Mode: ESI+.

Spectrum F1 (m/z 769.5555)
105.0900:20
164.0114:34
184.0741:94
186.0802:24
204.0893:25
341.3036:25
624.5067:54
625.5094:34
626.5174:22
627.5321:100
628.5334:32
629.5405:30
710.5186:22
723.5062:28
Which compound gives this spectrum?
Tentative composition C43H79NO8P+. What was isolated is the M+1 isotope of that ion. Confidence 0.59. Elutes at 9.2 min.

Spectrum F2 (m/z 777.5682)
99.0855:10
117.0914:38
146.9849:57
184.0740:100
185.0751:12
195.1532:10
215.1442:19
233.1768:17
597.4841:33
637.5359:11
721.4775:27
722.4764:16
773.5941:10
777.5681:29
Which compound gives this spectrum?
No annotation. Elutes at 9.9 min.

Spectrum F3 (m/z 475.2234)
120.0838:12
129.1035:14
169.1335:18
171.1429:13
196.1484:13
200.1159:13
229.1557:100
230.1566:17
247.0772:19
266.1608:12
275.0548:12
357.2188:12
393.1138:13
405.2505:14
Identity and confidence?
Small ions: 129.1035 C6H13N2O+. Elutes at 3.4 min.

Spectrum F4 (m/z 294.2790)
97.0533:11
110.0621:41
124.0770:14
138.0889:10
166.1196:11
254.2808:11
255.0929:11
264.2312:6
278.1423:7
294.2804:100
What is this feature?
Tentative composition C19H36NO+. Elutes at 10.2 min.

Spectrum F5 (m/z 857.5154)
146.9806:15 = C2H5NaO4P+
195.1256:17
203.1393:17 = C12H20NaO+
283.0191:100
313.2723:17 = C19H37O3+
576.5096:15
615.4955:17
675.6333:17
725.5587:28
786.5251:16
788.5212:39
854.6653:18
855.6765:16
857.5064:36 = C43H79NaO13P+ (precursor)
Annotation?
Probably PI 34:2, C43H79O13P, as [M+Na]+. Confidence 0.75. Elutes at 13.2 min.

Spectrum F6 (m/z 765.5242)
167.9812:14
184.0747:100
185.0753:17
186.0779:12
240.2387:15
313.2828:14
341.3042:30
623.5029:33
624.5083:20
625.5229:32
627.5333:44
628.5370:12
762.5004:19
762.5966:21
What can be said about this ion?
Tentative composition C43H75NO8P+. Class: Glycerophospholipids. What was isolated is the M+1 isotope of that ion. Confidence 0.84. Elutes at 8.9 min.

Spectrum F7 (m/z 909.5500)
82.0272:18
124.0906:17
160.0382:15
203.0515:18 = C6H12NaO6+
226.9594:20 = C4H4O9P+
234.1773:18
243.2915:23
247.1676:35
283.0218:100
337.2980:16
370.8707:16
608.4341:14
627.5446:18
721.4711:14
Which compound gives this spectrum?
Tentatively the lipid PI 38:4 (C47H83O13P, [M+Na]+). Confidence 0.58. Elutes at 13.2 min.

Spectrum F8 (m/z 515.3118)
104.1087:42
131.0246:11
146.9828:9
241.1453:9 = C13H21O4+
269.2408:10
277.7582:12
289.9616:10
327.2894:10
339.1579:9
419.1005:11
446.0239:9
459.0393:11
459.2491:100 = C25H35N2O6+ (loss of C4H8)
460.2471:19
Annotation?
Tentative composition C29H43N2O6+. Confidence 0.58. Elutes at 6.8 min.

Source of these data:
Study organism: Homo sapiens
Instrument: maXis
Study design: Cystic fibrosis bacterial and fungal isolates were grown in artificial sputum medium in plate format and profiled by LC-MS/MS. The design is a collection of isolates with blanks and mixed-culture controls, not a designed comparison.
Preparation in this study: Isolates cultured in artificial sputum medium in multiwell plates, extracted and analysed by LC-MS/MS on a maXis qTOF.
Medium: artificial sputum medium
Material: culture
Data set: CF Strains ASM Media
